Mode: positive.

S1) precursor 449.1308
149.0709=999 C8H9N2O+
297.1467=784 C17H19N3O2+•
282.1234=659 C16H16N3O2+ (C4H9NO2S2 lost)
328.1107=279 C17H18N3O2S+ (C3H7NO2S lost)
162.0786=223 C9H10N2O+•
149.0833=185
298.1501=147
121.0887=116 C8H11N+•
283.1269=114
329.1141=97
449.1303=94 C20H25N4O4S2+ precursor
136.0755=91 C8H10NO+
150.0741=90
267.1362=42
296.1384=34
279.1357=32
163.0816=30
268.1442=23
What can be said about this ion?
Ion formula probably C20H25N4O4S2+. Confidence 0.57. RT = 2.4 min

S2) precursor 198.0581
180.0475=999 C9H10NOS+ (H2O lost)
198.0581=540 C9H12NO2S+ precursor
158.0026=216
128.9507=212
125.0025=181
62.9824=164
106.9922=158
150.0912=121 C9H12NO+ (OS lost)
181.0554=105 C9H11NOS+•
158.9613=94
135.9453=89
74.0970=87
170.1776=79
146.9612=79
153.1385=65
141.1385=60
88.9689=59 C2HO2S+ (C7H11N lost)
176.0135=45
What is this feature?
Ion formula probably C9H12NO2S+. This spectrum alone may not be enough to confirm it. Confidence 0.84. RT = 2.9 min

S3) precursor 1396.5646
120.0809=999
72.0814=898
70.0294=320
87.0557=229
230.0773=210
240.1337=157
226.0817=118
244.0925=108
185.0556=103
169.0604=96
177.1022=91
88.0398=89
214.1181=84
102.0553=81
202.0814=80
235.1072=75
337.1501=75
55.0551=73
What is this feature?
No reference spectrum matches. Formula: undetermined. By mass alone: 169.0604 C7H9N2O3+, 120.0809 C8H10N+, 102.0553 C4H8NO2+, 88.0398 C3H6NO2+, 87.0557 C3H7N2O+. Possible markers: 120.0809 (phenylalanine immonium). RT = 3.1 min

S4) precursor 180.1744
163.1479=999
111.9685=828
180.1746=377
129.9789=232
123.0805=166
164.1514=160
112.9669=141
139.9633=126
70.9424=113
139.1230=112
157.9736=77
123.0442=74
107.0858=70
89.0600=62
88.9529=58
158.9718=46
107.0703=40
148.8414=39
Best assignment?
Composition C12H22N+; not identified further. This scan alone may not settle the call. Much of the strong signal is not assigned to this ion. RT = 3.1 min

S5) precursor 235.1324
235.1324=999 C14H19O3+ precursor
161.0593=233 C10H9O2+ (C4H10O lost)
90.9770=212
172.9771=120
57.0706=110 C4H9+ (C10H10O3 lost)
179.0702=87 C10H11O3+ (C4H8 lost)
98.9193=84
80.9484=69
151.0750=66 C9H11O2+ (C5H8O lost)
189.1269=56 C13H17O+ (CH2O2 lost)
193.0854=53 C11H13O3+ (C3H6 lost)
217.1225=44 C14H17O2+ (H2O lost)
203.0626=39
153.0546=38 C8H9O3+ (C6H10 lost)
154.9671=36
159.8084=36
125.9639=30
171.9441=30
Annotation?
Likely formula C14H18O3 ([M+H]+, ion C14H19O3+). Confidence 0.79. RT = 4.7 min.
Structure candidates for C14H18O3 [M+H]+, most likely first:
Stiripentol, CC(C)(C)C(O)C=Cc1ccc2c(c1)OCO2 23%
CC(C)CC1=C(O)C2=C(CCCC2)C(=O)C1=O 3%
something else 74%

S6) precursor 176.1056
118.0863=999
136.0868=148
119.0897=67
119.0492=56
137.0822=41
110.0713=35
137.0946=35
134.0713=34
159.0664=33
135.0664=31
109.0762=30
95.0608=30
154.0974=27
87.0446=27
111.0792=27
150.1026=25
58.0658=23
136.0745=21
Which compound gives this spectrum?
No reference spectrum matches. Formula: undetermined. By mass alone: 136.0868 C7H10N3+. RT = 8.3 min

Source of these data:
Species: Homo sapiens
Mass spectrometer: Q Exactive
Sample: material: blood plasma
Project: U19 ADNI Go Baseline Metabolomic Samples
Tags: plasma
Accession: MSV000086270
